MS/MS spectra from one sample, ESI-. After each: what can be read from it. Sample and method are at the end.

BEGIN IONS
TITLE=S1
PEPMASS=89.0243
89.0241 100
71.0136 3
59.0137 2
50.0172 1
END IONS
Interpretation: Tentative composition C3H5O3-. Observed at 9.4 min. CE 35.
Assigned peaks: 89.0241 precursor; 71.0136 C3H3O2- loss of H2O; 59.0137 C2H3O2- loss of CH2O
Possible structures for C3H6O3 [M-H]- (probability): 2-(hydroxymethyl)oxiran-2-ol, OCC1(O)CO1, p=0.14; 3-(hydroxymethyl)oxiran-2-ol, OCC1OC1O, p=0.04; Glyceraldehyde, O=CC(O)CO, p=0.04; none of these, p=0.78

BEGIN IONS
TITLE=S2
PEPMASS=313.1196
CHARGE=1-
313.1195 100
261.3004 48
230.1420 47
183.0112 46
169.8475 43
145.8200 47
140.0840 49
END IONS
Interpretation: Ion formula C17H17N2O4-; adduct and structure open. A better scan would help confirm this. Observed at 9.4 min. CE 35.

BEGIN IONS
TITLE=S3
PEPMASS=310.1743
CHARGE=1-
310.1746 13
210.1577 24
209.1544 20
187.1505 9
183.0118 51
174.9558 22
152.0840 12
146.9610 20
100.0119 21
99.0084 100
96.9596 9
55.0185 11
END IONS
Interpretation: Ion C17H25O5-, likely [M-H]- of C17H26O5; structure open. The selected precursor is its M+1 isotope peak. Observed at 9.4 min. CE 35.

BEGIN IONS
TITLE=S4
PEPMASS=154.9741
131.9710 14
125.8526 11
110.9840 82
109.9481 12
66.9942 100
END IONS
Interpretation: Likely inorganic or metal-containing ion. Observed at 9.4 min. CE 35.

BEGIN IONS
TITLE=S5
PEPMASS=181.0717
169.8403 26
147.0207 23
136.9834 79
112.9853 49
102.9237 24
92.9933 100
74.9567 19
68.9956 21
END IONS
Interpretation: Tentative composition C6H13O6-. Much of the strong signal is not assigned to this ion. Observed at 9.4 min. CE 35.

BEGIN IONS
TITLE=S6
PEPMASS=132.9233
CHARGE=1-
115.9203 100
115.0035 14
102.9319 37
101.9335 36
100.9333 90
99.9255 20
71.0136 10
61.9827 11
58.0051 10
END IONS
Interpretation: Likely inorganic or metal-containing ion. Observed at 9.4 min. CE 35.

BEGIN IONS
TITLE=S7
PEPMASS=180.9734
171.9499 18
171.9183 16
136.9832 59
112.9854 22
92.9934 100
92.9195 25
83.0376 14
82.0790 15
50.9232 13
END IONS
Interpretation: Likely inorganic or metal-containing ion. The spectrum may be mixed. Observed at 9.4 min. CE 35.

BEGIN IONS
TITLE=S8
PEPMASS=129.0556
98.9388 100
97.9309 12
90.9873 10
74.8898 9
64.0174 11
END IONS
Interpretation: Tentative composition C6H9O3-. Much of the strong signal is not assigned to this ion. Observed at 9.4 min. CE 35.

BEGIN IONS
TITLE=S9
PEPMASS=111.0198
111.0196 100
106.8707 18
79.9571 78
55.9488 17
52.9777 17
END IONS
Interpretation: Likely inorganic or metal-containing ion. Observed at 9.4 min. CE 35.

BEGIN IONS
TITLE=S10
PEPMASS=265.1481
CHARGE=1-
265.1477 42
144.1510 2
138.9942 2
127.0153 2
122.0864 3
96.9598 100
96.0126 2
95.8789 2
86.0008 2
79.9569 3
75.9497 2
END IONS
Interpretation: Likely Dodecyl sulfate, CCCCCCCCCCCCOS(=O)(=O)O or a close isomer (C12H26O4S, [M-H]-). Likely class: Organic sulfuric acids and derivatives. Observed at 9.4 min. CE 35.
Assigned peaks: 265.1477 precursor; 96.9598 HO4S- loss of C12H24
Possible structures for C12H26O4S [M-H]- (probability): Dodecyl sulfate, CCCCCCCCCCCCOS(=O)(=O)O, p=0.88; none of these, p=0.12

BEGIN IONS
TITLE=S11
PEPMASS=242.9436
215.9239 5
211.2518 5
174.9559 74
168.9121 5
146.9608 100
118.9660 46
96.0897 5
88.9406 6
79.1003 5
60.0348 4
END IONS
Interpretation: Likely inorganic or metal-containing ion. A better scan would help confirm this. Observed at 9.4 min. CE 35.

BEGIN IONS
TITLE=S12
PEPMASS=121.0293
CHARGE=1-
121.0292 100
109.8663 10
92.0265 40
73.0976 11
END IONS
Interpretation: Tentative composition C7H5O2-. Observed at 9.4 min. CE 35.
Assigned peaks: 121.0292 precursor; 92.0265 C6H4O-•
Possible structures for C7H6O2 [M-H]- (probability): 4-hydroxybenzaldehyde, O=Cc1ccc(O)cc1, p=0.30; none of these, p=0.70

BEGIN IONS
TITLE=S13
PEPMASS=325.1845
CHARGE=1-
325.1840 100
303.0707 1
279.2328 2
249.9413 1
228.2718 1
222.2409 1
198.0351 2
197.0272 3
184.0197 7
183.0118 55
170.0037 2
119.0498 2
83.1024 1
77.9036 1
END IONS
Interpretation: Tentatively 4-dodecan-6-ylbenzenesulfonic acid, CCCCCCC(CCCCC)c1ccc(S(=O)(=O)O)cc1 or a related isomer (C18H30O3S, [M-H]-). Likely class: Benzene and substituted derivatives. Observed at 9.4 min. CE 35.
Assigned peaks: 325.1840 precursor; 197.0272 C9H9O3S- loss of C9H20; 184.0197 C8H8O3S-•; 183.0118 C8H7O3S- loss of C10H22
Possible structures for C18H30O3S [M-H]- (probability): 4-dodecan-3-ylbenzenesulfonic acid, CCCCCCCCCC(CC)c1ccc(S(=O)(=O)O)cc1, p=0.30; 4-dodecan-2-ylbenzenesulfonic acid, CCCCCCCCCCC(C)c1ccc(S(=O)(=O)O)cc1, p=0.09; 4-dodecan-6-ylbenzenesulfonic acid, CCCCCCC(CCCCC)c1ccc(S(=O)(=O)O)cc1, p=0.03; 4-(4,6,8-trimethylnonan-3-yl)benzenesulfonic acid, CCC(c1ccc(S(=O)(=O)O)cc1)C(C)CC(C)CC(C)C, p=0.03; none of these, p=0.55

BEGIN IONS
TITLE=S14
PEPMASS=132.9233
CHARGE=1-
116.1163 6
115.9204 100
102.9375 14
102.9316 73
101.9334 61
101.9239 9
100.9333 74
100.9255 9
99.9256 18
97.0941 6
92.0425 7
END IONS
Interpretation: Likely inorganic or metal-containing ion. Observed at 9.5 min. CE 35.

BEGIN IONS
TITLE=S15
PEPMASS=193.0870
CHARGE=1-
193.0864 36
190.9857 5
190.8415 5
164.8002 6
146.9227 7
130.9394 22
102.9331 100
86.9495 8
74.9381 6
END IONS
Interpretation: Ion formula C11H13O3-; adduct and structure open. A better scan would help confirm this. Much of the strong signal is not assigned to this ion. The spectrum may be mixed. Observed at 9.4 min. CE 35.

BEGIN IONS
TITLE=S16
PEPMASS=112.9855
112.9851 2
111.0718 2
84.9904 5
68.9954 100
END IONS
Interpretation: Tentative composition C2F3O2-. Observed at 9.4 min. CE 35.
Assigned peaks: 112.9851 precursor; 84.9904 CF3O- loss of CO; 68.9954 CF3- loss of CO2
Possible structures for C2HF3O2 [M-H]- (probability): Trifluoroacetic acid, O=C(O)C(F)(F)F, p=0.49; none of these, p=0.51

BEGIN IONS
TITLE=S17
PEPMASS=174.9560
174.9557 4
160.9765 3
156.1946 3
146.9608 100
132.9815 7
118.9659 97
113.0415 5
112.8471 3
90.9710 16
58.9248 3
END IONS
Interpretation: Likely calcium adduct ion: CaC3H3O6-. Observed at 9.4 min. CE 35.

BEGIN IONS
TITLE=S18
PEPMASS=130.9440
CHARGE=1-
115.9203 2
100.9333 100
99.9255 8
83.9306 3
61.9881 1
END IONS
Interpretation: Likely inorganic or metal-containing ion. Observed at 9.5 min. CE 35.

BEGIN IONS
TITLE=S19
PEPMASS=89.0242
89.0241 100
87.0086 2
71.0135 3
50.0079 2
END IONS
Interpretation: Tentative composition C3H5O3-. Observed at 9.5 min. CE 35.

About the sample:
Species: Homo sapiens
Acquired on: Thermo Fusion Tribrid Orbitrap
Preparation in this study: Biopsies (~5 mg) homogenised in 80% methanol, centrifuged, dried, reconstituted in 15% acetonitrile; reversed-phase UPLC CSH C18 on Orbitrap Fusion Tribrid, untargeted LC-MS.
Study design: The study examines how faecal microbiota transplantation combined with an anti-inflammatory diet changes the mucosal metabolome in ulcerative colitis. Recto-sigmoidal biopsies were taken from non-IBD controls and from patients before and after 7 weekly FMT-AID sessions.
Treatment: none (non-IBD control)
Clinical group: non-IBD control
Material: colon biopsy
Run details: factor: Control
Dataset: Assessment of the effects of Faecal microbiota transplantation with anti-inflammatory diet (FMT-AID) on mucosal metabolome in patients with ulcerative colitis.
